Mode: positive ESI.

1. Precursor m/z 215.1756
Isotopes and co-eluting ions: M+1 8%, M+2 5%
215.175 : 100 "C11H23N2O2+ precursor"
155.118 : 54 "C8H15N2O+"
135.117 : 36 "C10H15+"
114.091 : 70 "C6H12NO+"
98.976 : 39
92.079 : 40
88.113 : 36 "C5H14N+"
88.077 : 35 "C4H10NO+"
-> Ion C11H23N2O2+, likely [M+H]+ of C11H22N2O2; structure open. Elutes at 852 s. Energy setting: 30.

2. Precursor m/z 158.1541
158.154 : 19 "C9H20NO+ precursor"
156.158 : 16
156.138 : 47
155.154 : 67
138.128 : 9
127.112 : 6 "C8H15O+"
118.123 : 48 "C6H16NO+"
116.143 : 6 "C7H18N+"
116.107 : 7 "C6H14NO+"
114.092 : 6 "C6H12NO+"
109.102 : 6 "C8H13+"
101.060 : 7
100.113 : 19 "C6H14N+"
100.077 : 4
98.985 : 10
98.097 : 10 "C6H12N+"
97.085 : 8
96.081 : 100 "C6H10N+"
86.097 : 11 "C5H12N+"
84.082 : 5 "C5H10N+"
82.066 : 7 "C5H8N+"
76.076 : 7 "C3H10NO+"
72.082 : 15 "C4H10N+"
71.086 : 20 "C5H11+"
70.066 : 37 "C4H8N+"
59.050 : 6 "C3H7O+"
58.066 : 28 "C3H8N+"
56.050 : 4
-> Ion C9H20NO+, likely [M+H]+ of C9H19NO; structure open. The spectrum may be mixed. Elutes at 851 s. Energy setting: 30.

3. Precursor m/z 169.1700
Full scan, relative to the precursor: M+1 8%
169.170 : 39 "C10H21N2+ precursor"
167.154 : 14
142.131 : 11
141.127 : 100
128.954 : 8
128.107 : 6
127.123 : 4
124.120 : 9
123.117 : 90 "C9H15+"
112.112 : 7 "C7H14N+"
112.095 : 6
112.076 : 4
111.092 : 66 "C6H11N2+"
110.097 : 28 "C7H12N+"
109.076 : 4
109.065 : 3
100.113 : 8 "C6H14N+"
89.072 : 21
86.097 : 14 "C5H12N+"
84.081 : 9 "C5H10N+"
83.086 : 31 "C6H11+"
72.081 : 9 "C4H10N+"
72.045 : 18
71.086 : 6 "C5H11+"
70.066 : 8 "C4H8N+"
59.061 : 4
55.055 : 3
-> Tentative composition C10H21N2+. Elutes at 849 s. Energy setting: 30.

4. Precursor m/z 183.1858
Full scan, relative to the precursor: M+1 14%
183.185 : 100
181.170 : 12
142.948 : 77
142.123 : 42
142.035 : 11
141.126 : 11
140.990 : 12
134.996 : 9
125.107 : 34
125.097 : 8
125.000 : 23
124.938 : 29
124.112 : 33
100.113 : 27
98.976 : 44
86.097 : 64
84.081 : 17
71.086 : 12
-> Tentative composition C11H23N2+. Elutes at 849 s. Energy setting: 30.

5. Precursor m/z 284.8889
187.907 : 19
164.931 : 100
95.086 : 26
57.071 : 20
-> Reads as inorganic or metal-containing ion. This scan alone may not settle the call. The spectrum may be mixed. Elutes at 848 s. Energy setting: 30.

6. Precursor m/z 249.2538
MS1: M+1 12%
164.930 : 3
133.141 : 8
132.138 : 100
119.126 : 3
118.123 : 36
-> Low-mass fragments fit 132.138 C7H18NO+, 118.123 C6H16NO+. No confident formula. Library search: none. Elutes at 850 s. Energy setting: 30.

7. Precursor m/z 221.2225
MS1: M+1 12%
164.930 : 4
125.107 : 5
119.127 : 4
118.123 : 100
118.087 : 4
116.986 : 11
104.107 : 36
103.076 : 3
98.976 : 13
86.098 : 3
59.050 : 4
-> Low-mass fragments fit 118.123 C6H16NO+, 104.107 C5H14NO+. Often a marker: 104.107 (choline); isomers are possible. No confident formula. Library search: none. Elutes at 852 s. Energy setting: 30.

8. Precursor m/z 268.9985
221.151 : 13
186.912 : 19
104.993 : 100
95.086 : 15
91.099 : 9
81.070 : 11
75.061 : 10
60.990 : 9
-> Reads as salt cluster ion (C6H9O6Na4+). The spectrum may be mixed. Elutes at 852 s. Energy setting: 30.

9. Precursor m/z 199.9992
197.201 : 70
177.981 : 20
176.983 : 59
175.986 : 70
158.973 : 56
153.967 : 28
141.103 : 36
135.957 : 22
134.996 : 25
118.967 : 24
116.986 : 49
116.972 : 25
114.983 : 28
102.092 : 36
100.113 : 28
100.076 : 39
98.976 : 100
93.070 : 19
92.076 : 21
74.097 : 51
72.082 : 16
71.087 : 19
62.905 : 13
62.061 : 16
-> Reads as inorganic or metal-containing ion. This scan alone may not settle the call. The spectrum may be mixed. Elutes at 852 s. Energy setting: 30.

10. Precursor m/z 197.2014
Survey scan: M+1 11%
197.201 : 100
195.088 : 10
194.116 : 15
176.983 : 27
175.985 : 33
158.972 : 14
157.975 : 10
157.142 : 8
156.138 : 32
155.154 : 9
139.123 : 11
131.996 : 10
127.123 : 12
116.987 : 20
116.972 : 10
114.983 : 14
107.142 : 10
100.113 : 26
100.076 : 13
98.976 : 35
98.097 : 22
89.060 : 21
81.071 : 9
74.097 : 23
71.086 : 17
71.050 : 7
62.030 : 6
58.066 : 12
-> Tentative composition C12H25N2+. This scan alone may not settle the call. Some main peaks are unassigned, so the spectrum may be mixed. Elutes at 849 s. Energy setting: 30.

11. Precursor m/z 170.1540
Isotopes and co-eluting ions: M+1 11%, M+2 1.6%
170.154 : 100 "C10H20NO+ precursor"
167.154 : 3
142.131 : 7
141.127 : 63 "C9H17O+"
132.138 : 3 "C7H18NO+"
128.953 : 4
128.107 : 4 "C7H14NO+"
124.120 : 7
123.117 : 54 "C9H15+"
112.112 : 5 "C7H14N+"
112.095 : 3
111.092 : 42
110.097 : 16 "C7H12N+"
100.113 : 4 "C6H14N+"
89.072 : 15
86.097 : 10 "C5H12N+"
84.089 : 2
84.081 : 8 "C5H10N+"
83.086 : 20 "C6H11+"
81.071 : 3 "C6H9+"
72.082 : 5 "C4H10N+"
72.045 : 9 "C3H6NO+"
71.086 : 3 "C5H11+"
71.050 : 2
70.066 : 6 "C4H8N+"
68.050 : 3 "C4H6N+"
59.061 : 3
58.066 : 2
-> Ion C10H20NO+, likely [M+H]+ of C10H19NO; structure open. Elutes at 850 s. Energy setting: 30.

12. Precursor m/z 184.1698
184.169 : 52 "C11H22NO+ precursor"
144.927 : 15
142.948 : 76
142.123 : 36 "C8H16NO+"
140.107 : 14
125.107 : 23
125.000 : 28
124.937 : 31
124.112 : 45 "C8H14N+"
119.019 : 22
104.993 : 19
100.113 : 17 "C6H14N+"
98.985 : 27
86.097 : 100 "C5H12N+"
86.092 : 17
81.071 : 13 "C6H9+"
72.081 : 21 "C4H10N+"
71.086 : 22 "C5H11+"
71.050 : 11 "C4H7O+"
58.066 : 14 "C3H8N+"
-> Tentative composition C11H22NO+. The spectrum may be mixed. Elutes at 849 s. Energy setting: 30.
Possible structures for C11H21NO [M+H]+ (probability): 1-piperidin-1-ylhexan-1-one, CCCCCC(=O)N1CCCCC1 10%; C=CCCCNC(=O)C(C)C(C)C (in silico) 5%; none of these 85%

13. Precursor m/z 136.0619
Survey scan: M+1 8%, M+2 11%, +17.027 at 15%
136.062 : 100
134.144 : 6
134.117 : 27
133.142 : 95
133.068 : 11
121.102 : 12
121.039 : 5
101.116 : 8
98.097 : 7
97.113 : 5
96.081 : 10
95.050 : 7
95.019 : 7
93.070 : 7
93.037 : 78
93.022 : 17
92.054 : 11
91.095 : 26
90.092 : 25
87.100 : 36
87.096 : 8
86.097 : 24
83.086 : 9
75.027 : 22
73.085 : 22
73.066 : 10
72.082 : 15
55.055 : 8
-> Low-mass fragments fit 95.050 C6H7O+, 73.066 C4H9O+. No confident formula. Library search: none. Elutes at 849 s. Energy setting: 30.

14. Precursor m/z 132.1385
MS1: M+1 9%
132.138 : 100 "C7H18NO+ precursor"
130.159 : 10
115.136 : 5
114.128 : 4 "C7H16N+"
100.113 : 6 "C6H14N+"
91.095 : 2
90.092 : 52 "C4H12NO+"
88.113 : 12 "C5H14N+"
88.076 : 2
87.100 : 3
86.097 : 51 "C5H12N+"
73.089 : 2
73.085 : 2
72.082 : 34 "C4H10N+"
58.066 : 6 "C3H8N+"
-> Ion C7H18NO+, likely [M+H]+ of C7H17NO; structure open. Likely class: Organonitrogen compounds. Elutes at 847 s. Energy setting: 30.
Possible structures for C7H17NO [M+H]+ (probability): N-methyl-N-propylpropan-1-amine oxide, CCC[N+](C)([O-])CCC (in silico) 13%; none of these 87%

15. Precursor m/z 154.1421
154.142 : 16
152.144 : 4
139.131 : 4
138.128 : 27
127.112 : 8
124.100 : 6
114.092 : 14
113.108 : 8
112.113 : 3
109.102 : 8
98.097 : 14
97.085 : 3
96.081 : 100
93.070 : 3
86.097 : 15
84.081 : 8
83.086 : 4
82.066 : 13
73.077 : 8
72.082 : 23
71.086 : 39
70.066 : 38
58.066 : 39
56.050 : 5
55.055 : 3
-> Ion formula C9H17N2+; adduct and structure open. The selected precursor is its M+1 isotope peak. The spectrum may be mixed. Elutes at 849 s. Energy setting: 30.

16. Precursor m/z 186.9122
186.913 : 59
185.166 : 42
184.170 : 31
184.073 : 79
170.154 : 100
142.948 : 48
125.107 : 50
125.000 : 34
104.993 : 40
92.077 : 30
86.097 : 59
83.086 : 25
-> No confident formula. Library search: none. The spectrum may be mixed. Elutes at 846 s. Energy setting: 30.

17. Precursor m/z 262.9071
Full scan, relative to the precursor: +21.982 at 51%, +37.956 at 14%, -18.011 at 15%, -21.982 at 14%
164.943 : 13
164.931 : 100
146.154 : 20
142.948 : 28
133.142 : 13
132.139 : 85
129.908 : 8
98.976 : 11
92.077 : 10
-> Reads as inorganic or metal-containing ion. This scan alone may not settle the call. Elutes at 848 s. Energy setting: 30.

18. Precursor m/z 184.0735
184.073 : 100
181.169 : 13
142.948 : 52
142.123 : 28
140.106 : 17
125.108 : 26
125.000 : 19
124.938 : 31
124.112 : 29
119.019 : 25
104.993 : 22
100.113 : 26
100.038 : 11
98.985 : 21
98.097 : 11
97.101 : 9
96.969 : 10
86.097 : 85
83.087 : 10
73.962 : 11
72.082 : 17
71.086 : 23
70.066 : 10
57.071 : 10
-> Tentative composition C5H15NO4P+. The spectrum may be mixed. Elutes at 852 s. Energy setting: 30.

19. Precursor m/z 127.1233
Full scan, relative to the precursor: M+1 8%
127.123 : 100 "C7H15N2+ precursor"
125.108 : 12
125.071 : 5
124.112 : 12
110.097 : 6 "C7H12N+"
99.081 : 11
88.113 : 95 "C5H14N+"
88.076 : 3
86.097 : 5 "C5H12N+"
84.081 : 5 "C5H10N+"
72.082 : 4 "C4H10N+"
70.066 : 23 "C4H8N+"
58.066 : 81 "C3H8N+"
56.050 : 19 "C3H6N+"
-> Ion C7H15N2+, likely [M+H]+ of C7H14N2; structure open. Elutes at 847 s. Energy setting: 30.

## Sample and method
Organism or sample type: Homo sapiens
Instrument: Thermo Q Exactive Orbitrap
Sample metadata: genotype: IFITM3 overexpression; strain: THP1; material: cultured cells; chromatography: Reversed phase; ACQUITY UPLC HSS T3 (150 x 2.1mm,1.8um); group: THP1 Oe-IFITM3
Project: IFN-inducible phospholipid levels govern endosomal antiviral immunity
